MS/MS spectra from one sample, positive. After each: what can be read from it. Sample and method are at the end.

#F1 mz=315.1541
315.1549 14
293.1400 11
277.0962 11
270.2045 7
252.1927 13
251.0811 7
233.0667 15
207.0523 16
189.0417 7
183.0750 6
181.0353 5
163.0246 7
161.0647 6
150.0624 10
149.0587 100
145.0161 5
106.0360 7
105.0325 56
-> Best ion formula, uncertain: C17H24NaO4+. Confidence 0.50. Retention 205 s.
Structure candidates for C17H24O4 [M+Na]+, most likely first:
  2-octanoyloxyethyl benzoate, CCCCCCCC(=O)OCCOC(=O)c1ccccc1 19%
  2-(2-ethylhexanoyloxy)ethyl benzoate, CCCCC(CC)C(=O)OCCOC(=O)c1ccccc1 6%
  not listed 75%
Annotated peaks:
  m/z 315.1549 precursor
  m/z 149.0587 C9H9O2+ loss of C8H15NaO2
  m/z 105.0325 C7H5O+

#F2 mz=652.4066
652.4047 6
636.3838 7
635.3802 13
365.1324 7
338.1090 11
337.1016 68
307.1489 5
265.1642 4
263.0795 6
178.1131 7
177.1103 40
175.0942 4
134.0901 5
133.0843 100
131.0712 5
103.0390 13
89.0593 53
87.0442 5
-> Composition C28H62NO15+; not identified further. Retention 210 s.

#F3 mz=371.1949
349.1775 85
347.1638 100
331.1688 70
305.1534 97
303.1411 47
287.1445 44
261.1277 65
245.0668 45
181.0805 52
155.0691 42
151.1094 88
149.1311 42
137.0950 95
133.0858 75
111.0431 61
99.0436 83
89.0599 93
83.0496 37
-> Fragments with one fitting formula: 89.0599 C4H9O2+, 83.0496 C5H7O+. Retention 211 s.

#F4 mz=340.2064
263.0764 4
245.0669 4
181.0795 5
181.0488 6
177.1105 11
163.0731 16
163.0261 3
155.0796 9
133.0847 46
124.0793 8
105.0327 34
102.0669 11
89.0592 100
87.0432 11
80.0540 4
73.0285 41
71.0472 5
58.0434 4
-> Fragments with one fitting formula: 89.0592 C4H9O2+, 87.0432 C4H7O2+, 73.0285 C3H5O2+. Retention 212 s.

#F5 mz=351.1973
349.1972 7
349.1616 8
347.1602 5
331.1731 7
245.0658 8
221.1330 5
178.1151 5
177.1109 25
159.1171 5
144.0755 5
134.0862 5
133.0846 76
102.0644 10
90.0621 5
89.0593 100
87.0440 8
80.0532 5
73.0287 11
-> Fragments with one fitting formula: 144.0755 C5H10N3O2+, 89.0593 C4H9O2+, 87.0440 C4H7O2+, 73.0287 C3H5O2+. Retention 212 s.

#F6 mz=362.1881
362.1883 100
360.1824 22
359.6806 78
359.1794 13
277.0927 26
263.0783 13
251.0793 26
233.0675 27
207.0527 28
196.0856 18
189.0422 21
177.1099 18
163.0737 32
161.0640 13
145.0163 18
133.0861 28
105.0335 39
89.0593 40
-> Fragments with one fitting formula: 133.0861 C6H13O3+, 89.0593 C4H9O2+. Retention 213 s.

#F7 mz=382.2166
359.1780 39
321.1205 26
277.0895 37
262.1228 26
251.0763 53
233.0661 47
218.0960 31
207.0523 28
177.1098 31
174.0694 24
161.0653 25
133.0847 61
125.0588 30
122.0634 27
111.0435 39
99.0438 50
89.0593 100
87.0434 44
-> Fragments with one fitting formula: 89.0593 C4H9O2+, 87.0434 C4H7O2+. Retention 215 s.

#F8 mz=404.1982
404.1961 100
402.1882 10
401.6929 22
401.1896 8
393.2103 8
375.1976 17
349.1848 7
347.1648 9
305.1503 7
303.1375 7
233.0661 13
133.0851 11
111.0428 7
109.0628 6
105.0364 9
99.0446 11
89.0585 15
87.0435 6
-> Fragments with one fitting formula: 99.0446 C5H7O2+, 89.0585 C4H9O2+, 87.0435 C4H7O2+. Retention 216 s.

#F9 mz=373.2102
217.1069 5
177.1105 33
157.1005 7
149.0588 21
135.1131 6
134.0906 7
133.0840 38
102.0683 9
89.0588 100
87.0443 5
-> Likely magnesium adduct ion: MgC17H35NO4S+. Confidence 0.54. Retention 217 s.

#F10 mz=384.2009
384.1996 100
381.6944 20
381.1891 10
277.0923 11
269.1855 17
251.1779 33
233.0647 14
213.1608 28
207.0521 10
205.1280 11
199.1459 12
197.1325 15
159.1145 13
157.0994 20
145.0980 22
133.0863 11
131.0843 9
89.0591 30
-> Fragments with one fitting formula: 133.0863 C6H13O3+, 89.0591 C4H9O2+. Retention 218 s.

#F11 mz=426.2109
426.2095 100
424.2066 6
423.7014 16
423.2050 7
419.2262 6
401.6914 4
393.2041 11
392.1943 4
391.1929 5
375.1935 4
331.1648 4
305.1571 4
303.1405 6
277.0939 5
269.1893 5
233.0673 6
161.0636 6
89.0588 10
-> Fragments with one fitting formula: 89.0588 C4H9O2+. Retention 219 s.

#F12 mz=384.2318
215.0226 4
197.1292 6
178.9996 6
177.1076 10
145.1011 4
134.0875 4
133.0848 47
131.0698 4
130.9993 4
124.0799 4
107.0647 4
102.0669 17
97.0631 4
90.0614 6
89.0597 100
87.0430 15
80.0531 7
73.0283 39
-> Fragments with one fitting formula: 89.0597 C4H9O2+, 87.0430 C4H7O2+, 73.0283 C3H5O2+. Retention 220 s.

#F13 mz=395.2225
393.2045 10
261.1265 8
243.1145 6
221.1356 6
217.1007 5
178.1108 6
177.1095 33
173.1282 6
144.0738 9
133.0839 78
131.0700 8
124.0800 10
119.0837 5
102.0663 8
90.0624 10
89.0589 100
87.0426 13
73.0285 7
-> Fragments with one fitting formula: 89.0589 C4H9O2+, 73.0285 C3H5O2+. Retention 221 s.

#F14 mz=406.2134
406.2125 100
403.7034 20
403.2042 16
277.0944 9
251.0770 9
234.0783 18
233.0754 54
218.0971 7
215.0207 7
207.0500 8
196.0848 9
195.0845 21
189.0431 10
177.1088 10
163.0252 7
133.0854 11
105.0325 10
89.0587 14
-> Fragments with one fitting formula: 89.0587 C4H9O2+. Retention 221 s.

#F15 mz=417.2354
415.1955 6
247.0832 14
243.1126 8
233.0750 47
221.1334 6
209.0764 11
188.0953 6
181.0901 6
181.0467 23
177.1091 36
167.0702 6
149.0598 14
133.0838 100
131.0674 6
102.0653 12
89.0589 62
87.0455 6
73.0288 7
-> Fragments with one fitting formula: 102.0653 C3H8N3O+, 89.0589 C4H9O2+, 73.0288 C3H5O2+. Retention 224 s.

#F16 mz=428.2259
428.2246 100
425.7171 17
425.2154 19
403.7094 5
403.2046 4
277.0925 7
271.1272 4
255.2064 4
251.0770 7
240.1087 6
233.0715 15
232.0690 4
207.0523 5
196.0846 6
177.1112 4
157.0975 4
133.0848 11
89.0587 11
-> Fragments with one fitting formula: 89.0587 C4H9O2+. Retention 224 s.

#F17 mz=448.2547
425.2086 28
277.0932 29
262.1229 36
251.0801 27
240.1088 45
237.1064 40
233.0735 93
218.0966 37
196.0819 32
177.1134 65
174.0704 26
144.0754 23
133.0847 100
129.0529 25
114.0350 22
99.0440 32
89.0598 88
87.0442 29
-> Fragments with one fitting formula: 144.0754 C5H10N3O2+, 89.0598 C4H9O2+, 87.0442 C4H7O2+. Retention 226 s.

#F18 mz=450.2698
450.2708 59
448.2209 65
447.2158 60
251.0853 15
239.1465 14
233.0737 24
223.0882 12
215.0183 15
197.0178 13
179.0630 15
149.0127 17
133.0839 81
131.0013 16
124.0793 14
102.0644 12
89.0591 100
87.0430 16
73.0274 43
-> Fragments with one fitting formula: 89.0591 C4H9O2+, 87.0430 C4H7O2+, 73.0274 C3H5O2+. Retention 230 s.

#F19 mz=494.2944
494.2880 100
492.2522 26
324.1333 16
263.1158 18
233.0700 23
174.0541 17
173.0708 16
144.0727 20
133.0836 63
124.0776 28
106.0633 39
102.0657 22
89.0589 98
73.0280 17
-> Fragments with one fitting formula: 89.0589 C4H9O2+, 73.0280 C3H5O2+. Retention 236 s.

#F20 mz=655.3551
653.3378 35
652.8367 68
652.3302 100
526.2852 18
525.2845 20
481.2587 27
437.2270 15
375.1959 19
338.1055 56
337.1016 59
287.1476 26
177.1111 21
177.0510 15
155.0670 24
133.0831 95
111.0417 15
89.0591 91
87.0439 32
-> Fragments with one fitting formula: 89.0591 C4H9O2+, 87.0439 C4H7O2+. Retention 236 s.

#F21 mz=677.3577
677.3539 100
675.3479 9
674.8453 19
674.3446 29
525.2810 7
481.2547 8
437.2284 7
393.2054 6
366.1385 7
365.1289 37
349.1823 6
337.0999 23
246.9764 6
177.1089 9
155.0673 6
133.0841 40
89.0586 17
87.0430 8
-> Fragments with one fitting formula: 89.0586 C4H9O2+, 87.0430 C4H7O2+. Retention 238 s.

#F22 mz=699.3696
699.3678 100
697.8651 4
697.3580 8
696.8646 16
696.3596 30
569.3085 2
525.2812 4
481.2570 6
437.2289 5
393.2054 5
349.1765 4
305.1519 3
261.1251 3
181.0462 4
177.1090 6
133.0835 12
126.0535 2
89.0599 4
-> Fragments with one fitting formula: 89.0599 C4H9O2+. Retention 238 s.

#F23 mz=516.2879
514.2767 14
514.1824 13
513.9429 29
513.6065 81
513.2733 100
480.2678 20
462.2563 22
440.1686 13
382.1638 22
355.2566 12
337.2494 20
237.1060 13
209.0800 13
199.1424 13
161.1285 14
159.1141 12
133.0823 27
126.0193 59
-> Neutral losses: 2 H2O to 480.2678, 3 H2O to 462.2563. Fragments with one fitting formula: 126.0193 C5H4NO3+. Retention 257 s.

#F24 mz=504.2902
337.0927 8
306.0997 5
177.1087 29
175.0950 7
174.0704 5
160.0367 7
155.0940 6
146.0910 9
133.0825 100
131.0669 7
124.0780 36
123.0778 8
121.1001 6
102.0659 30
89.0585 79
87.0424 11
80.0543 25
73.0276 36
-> Fragments with one fitting formula: 89.0585 C4H9O2+, 73.0276 C3H5O2+. Retention 259 s.

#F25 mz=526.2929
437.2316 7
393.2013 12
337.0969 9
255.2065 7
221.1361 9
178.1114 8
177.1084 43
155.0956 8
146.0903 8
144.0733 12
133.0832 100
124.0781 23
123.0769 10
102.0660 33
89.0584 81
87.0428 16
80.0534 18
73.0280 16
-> Fragments with one fitting formula: 89.0584 C4H9O2+, 73.0280 C3H5O2+. Retention 261 s.

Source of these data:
Sample origin: Homo sapiens
Acquired on: maXis
Run details: method: C18 RP-UHPLC, positive mode, Bruker maXis; material: infant stool; clinical group: preterm infant
Data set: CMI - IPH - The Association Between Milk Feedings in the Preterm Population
